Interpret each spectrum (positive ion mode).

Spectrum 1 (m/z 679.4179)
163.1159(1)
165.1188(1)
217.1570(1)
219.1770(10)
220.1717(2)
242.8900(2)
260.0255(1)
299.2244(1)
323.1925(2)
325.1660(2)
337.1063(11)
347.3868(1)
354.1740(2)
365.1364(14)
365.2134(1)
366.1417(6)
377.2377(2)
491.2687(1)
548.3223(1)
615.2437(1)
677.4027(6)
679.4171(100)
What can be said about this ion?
Best ion formula, uncertain: C39H60NaO8+. This ion alone may not settle the call. Eluted at 7.0 min.

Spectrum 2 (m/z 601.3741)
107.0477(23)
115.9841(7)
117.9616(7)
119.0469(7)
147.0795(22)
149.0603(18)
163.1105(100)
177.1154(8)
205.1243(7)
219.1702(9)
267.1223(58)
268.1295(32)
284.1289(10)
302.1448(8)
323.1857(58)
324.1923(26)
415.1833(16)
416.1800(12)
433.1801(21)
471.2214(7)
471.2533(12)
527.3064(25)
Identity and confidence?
Best ion formula, uncertain: C35H53O8+. Estimated probability 0.58. Eluted at 7.0 min.
Assigned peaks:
  147.0795 C10H11O+
  149.0603 C9H9O2+
  267.1223 C14H19O5+
  268.1295 C14H20O5+•
  323.1857 C18H27O5+
  324.1923 C18H28O5+•

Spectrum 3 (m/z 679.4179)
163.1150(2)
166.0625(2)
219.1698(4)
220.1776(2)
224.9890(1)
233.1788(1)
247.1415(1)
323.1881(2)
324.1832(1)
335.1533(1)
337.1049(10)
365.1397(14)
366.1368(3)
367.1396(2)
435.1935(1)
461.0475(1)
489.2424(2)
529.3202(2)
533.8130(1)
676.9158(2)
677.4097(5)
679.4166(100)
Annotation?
Best ion formula, uncertain: C39H60NaO8+. This ion alone may not settle the call. Estimated probability 0.69. Eluted at 7.0 min.
Assigned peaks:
  166.0625 C9H10O3+•
  365.1397 C22H21O5+
  367.1396 C18H23O8+

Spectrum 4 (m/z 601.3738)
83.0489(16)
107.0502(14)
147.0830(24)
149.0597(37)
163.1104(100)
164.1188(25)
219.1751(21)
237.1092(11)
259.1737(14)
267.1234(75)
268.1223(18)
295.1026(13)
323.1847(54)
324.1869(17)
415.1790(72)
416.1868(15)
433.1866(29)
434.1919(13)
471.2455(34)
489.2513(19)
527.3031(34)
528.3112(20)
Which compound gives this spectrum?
Best ion formula, uncertain: C35H53O8+. Estimated probability 0.73. Eluted at 7.0 min.
Assigned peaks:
  83.0489 C5H7O+
  107.0502 C7H7O+
  149.0597 C9H9O2+
  164.1188 C11H16O+•
  219.1751 C15H23O+
  267.1234 C14H19O5+
  323.1847 C18H27O5+
  433.1866 C23H29O8+ (C12H24 lost)
  489.2513 C27H37O8+ (C8H16 lost)
  527.3031 C31H43O7+ (C4H10O lost)
  528.3112 C31H44O7+•

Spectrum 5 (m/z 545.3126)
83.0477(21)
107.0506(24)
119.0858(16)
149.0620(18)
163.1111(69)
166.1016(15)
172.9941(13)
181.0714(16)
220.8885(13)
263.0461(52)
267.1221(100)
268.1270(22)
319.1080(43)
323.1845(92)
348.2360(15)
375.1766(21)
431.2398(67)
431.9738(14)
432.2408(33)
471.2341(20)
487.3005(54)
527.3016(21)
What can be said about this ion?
Losses from the precursor: H2O to 527.3016. Fragments with one fitting formula: 119.0858 C9H11+. Eluted at 7.0 min.

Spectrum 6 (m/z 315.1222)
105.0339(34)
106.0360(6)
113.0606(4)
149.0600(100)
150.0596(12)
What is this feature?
Likely Diethylene glycol dibenzoate, O=C(OCCOCCOC(=O)c1ccccc1)c1ccccc1 (C18H18O5, [M+H]+). A better scan would help confirm this. Estimated probability 0.81. Eluted at 7.0 min.
Assigned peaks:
  105.0339 C7H5O+ benzoyl
  113.0606 C6H9O2+
  149.0600 C9H9O2+ (C9H10O3 lost)
Ranked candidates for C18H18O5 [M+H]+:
  Diethylene glycol dibenzoate, O=C(OCCOCCOC(=O)c1ccccc1)c1ccccc1 (81%)
  not listed (19%)

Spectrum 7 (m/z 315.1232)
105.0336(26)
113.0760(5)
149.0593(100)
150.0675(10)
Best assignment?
Likely Diethylene glycol dibenzoate, O=C(OCCOCCOC(=O)c1ccccc1)c1ccccc1 (C18H18O5, [M+H]+). A better scan would help confirm this. Estimated probability 0.86. Eluted at 7.1 min.
Assigned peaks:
  105.0336 C7H5O+ benzoyl
  149.0593 C9H9O2+ (C9H10O3 lost)
  150.0675 C9H10O2+•
Ranked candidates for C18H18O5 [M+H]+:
  Diethylene glycol dibenzoate, O=C(OCCOCCOC(=O)c1ccccc1)c1ccccc1 (86%)
  not listed (14%)

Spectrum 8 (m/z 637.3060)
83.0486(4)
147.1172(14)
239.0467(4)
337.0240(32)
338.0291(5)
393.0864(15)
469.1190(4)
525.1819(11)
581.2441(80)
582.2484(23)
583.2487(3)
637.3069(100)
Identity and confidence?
Best ion formula, uncertain: C33H51O8P2+. Estimated probability 0.58. Eluted at 7.1 min.
Assigned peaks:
  83.0486 C5H7O+
  147.1172 C11H15+
  239.0467 C11H12O4P+
  393.0864 C15H23O8P2+
  469.1190 C21H27O8P2+ (C12H24 lost)
  525.1819 C25H35O8P2+ (C8H16 lost)
  581.2441 C29H43O8P2+ (C4H8 lost)
  637.3069 C33H51O8P2+ precursor
Ranked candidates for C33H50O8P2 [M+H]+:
  CC(C)(C)c1ccc(OP2(=O)OCC3(CO2)COP(=O)(Oc2ccc(C(C)(C)C)cc2C(C)(C)C)OC3)c(C(C)(C)C)c1 (47%)
  not listed (53%)

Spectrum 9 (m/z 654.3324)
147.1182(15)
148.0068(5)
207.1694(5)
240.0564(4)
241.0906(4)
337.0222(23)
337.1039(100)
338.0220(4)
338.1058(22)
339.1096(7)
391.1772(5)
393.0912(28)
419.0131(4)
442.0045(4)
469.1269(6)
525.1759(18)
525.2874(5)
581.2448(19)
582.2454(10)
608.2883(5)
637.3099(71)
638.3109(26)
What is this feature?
Best ion formula, uncertain: C33H54NO8P2+. Eluted at 7.1 min.

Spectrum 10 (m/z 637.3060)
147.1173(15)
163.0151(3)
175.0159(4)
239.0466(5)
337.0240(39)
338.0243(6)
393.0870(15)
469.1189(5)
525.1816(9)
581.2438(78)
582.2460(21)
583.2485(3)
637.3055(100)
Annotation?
Best ion formula, uncertain: C33H51O8P2+. Estimated probability 0.58. Eluted at 7.1 min.
Assigned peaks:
  147.1173 C11H15+
  163.0151 C5H8O4P+
  175.0159 C6H8O4P+
  239.0466 C11H12O4P+
  393.0870 C15H23O8P2+
  469.1189 C21H27O8P2+ (C12H24 lost)
  525.1816 C25H35O8P2+ (C8H16 lost)
  581.2438 C29H43O8P2+ (C4H8 lost)
  637.3055 C33H51O8P2+ precursor
Ranked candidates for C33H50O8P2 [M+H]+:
  CC(C)(C)c1ccc(OP2(=O)OCC3(CO2)COP(=O)(Oc2ccc(C(C)(C)C)cc2C(C)(C)C)OC3)c(C(C)(C)C)c1 (47%)
  not listed (53%)

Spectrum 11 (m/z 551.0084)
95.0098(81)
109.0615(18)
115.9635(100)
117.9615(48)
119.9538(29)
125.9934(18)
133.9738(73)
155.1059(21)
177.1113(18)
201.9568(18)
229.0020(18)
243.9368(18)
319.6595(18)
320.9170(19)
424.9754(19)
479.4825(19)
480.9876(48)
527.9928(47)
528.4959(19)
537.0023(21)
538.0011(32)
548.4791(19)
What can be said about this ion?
Unassigned. Eluted at 7.1 min.

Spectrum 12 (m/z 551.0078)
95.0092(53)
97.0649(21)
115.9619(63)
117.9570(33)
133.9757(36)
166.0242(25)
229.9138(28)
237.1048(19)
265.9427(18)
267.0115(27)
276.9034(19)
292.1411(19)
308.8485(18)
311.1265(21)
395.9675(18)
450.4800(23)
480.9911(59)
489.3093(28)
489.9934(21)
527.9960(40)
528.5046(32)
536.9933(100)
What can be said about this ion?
Fragments with one fitting formula: 166.0242 C6H4N3O3+. Eluted at 7.2 min.

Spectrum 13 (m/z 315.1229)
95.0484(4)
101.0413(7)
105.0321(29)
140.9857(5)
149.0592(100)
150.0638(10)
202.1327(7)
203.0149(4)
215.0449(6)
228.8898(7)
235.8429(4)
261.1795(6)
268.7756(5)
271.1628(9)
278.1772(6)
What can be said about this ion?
Tentatively Diethylene glycol dibenzoate, O=C(OCCOCCOC(=O)c1ccccc1)c1ccccc1 (C18H18O5, [M+H]+). A better scan would help confirm this. Estimated probability 0.56. Eluted at 7.2 min.
Assigned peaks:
  95.0484 C6H7O+
  149.0592 C9H9O2+ (C9H10O3 lost)
Ranked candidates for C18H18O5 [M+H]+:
  Diethylene glycol dibenzoate, O=C(OCCOCCOC(=O)c1ccccc1)c1ccccc1 (56%)
  not listed (44%)

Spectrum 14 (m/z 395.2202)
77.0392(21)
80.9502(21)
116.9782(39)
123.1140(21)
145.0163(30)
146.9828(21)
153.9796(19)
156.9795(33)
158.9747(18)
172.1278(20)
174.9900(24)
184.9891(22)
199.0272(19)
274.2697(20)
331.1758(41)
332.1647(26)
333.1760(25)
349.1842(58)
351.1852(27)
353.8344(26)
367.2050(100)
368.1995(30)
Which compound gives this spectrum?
Fragments with one fitting formula: 77.0392 C6H5+. Eluted at 7.3 min.

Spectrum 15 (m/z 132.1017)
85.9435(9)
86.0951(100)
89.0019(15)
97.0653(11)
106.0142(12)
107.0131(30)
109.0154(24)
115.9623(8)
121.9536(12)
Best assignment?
Ion formula C6H14NO2+; adduct and structure open. Eluted at 7.3 min.

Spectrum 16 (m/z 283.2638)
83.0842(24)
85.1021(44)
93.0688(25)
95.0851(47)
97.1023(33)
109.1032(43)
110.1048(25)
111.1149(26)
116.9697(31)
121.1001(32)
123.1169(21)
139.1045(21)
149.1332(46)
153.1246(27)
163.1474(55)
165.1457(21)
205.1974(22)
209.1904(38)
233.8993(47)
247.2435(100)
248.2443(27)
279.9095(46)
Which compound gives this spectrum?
Ion formula C18H35O2+; adduct and structure open. Some main peaks are unassigned, so the spectrum may be mixed. Eluted at 7.4 min.

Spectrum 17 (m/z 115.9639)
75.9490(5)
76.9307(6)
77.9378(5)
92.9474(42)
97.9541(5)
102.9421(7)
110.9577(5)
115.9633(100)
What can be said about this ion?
Reads as inorganic or metal-containing ion. Estimated probability 0.80. Eluted at 7.4 min.

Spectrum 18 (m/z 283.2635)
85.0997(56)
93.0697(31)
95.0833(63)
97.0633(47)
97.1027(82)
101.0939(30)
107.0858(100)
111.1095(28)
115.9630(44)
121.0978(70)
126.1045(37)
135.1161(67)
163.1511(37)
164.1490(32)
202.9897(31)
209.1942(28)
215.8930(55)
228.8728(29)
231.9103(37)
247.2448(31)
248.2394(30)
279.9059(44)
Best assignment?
Ion formula C18H35O2+; adduct and structure open. Some main peaks are unassigned, so the spectrum may be mixed. Eluted at 7.4 min.

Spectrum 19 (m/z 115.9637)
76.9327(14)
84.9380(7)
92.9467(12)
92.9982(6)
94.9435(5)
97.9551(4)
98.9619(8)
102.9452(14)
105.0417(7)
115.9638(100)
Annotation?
Reads as inorganic or metal-containing ion. Estimated probability 0.80. Eluted at 7.4 min.

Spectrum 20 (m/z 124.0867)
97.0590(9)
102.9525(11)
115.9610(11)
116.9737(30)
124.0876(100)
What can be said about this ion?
Best ion formula, uncertain: C6H10N3+. Eluted at 7.4 min.

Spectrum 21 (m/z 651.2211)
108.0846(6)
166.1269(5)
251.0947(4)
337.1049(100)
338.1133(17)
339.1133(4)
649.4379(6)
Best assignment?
Best ion formula, uncertain: C36H36NaO10+. Estimated probability 0.60. Eluted at 7.4 min.

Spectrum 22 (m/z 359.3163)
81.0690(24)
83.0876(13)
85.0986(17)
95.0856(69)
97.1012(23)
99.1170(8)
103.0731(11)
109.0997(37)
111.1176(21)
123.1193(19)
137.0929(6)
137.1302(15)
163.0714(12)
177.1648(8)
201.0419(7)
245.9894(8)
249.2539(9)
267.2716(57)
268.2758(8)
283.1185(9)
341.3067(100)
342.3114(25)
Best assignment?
Probably MG 18:0, C21H42O4, as [M+H]+. Estimated probability 0.75. Eluted at 7.5 min.
Assigned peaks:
  81.0690 C6H9+
  95.0856 C7H11+
  97.1012 C7H13+
  99.1170 C7H15+
  111.1176 C8H15+
  177.1648 C13H21+ (C8H22O4 lost)
  341.3067 C21H41O3+ (H2O lost)

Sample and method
Instrument: maXis
Study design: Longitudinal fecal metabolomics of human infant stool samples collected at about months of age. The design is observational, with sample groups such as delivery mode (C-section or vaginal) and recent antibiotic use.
Run type: blank
Dataset: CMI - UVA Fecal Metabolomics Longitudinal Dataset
Keywords: CMI, GNPS, Fecal, Metabolomics
Accession: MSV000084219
